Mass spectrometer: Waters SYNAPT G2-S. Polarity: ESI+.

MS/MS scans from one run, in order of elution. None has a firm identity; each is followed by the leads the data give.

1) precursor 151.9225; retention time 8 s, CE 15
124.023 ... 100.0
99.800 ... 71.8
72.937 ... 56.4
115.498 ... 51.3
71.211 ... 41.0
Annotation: Reads as inorganic or metal-containing ion. A better scan would help confirm this.

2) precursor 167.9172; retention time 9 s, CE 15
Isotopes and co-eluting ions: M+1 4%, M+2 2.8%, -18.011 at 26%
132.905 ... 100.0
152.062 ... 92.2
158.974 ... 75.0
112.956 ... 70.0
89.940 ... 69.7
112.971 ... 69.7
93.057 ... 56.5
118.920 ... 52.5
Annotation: Reads as inorganic or metal-containing ion. A better scan would help confirm this.

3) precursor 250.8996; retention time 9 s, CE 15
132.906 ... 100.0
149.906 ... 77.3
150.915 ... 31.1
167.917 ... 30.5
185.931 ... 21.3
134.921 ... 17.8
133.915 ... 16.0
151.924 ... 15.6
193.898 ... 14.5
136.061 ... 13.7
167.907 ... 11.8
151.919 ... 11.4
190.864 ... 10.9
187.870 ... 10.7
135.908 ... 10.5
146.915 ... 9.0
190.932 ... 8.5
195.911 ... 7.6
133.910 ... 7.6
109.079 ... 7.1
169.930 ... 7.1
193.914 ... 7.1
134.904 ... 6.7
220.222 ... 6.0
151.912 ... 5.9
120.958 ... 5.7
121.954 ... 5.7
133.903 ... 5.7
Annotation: Reads as inorganic or metal-containing ion. A better scan would help confirm this.

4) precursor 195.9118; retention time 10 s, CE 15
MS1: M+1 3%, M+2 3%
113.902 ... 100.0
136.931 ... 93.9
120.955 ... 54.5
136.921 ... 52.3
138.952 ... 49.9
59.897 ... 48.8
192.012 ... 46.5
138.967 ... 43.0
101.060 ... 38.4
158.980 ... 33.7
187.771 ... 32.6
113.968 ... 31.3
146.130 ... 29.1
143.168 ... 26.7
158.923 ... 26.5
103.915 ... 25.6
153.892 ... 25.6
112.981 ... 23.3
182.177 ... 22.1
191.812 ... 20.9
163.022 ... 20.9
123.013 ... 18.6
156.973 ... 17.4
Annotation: Unknown.

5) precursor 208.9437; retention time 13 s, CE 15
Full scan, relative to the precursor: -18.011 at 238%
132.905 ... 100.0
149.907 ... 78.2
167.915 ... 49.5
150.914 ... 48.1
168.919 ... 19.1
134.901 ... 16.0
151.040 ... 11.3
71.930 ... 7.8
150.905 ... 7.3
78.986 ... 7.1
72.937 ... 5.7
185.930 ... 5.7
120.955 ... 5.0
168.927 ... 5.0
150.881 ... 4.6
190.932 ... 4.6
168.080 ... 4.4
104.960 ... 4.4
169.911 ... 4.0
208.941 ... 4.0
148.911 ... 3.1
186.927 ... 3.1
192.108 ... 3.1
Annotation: Reads as inorganic or metal-containing ion.

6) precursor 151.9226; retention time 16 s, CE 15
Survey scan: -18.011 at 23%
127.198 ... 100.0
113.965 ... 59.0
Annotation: Reads as inorganic or metal-containing ion. A better scan would help confirm this.

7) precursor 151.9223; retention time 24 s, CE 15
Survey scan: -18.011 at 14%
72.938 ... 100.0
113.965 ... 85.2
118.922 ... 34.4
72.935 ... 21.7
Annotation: Reads as inorganic or metal-containing ion.

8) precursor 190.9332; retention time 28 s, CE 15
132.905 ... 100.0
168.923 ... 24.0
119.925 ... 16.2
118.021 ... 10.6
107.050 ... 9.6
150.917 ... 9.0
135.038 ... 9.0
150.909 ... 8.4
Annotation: Reads as inorganic or metal-containing ion.
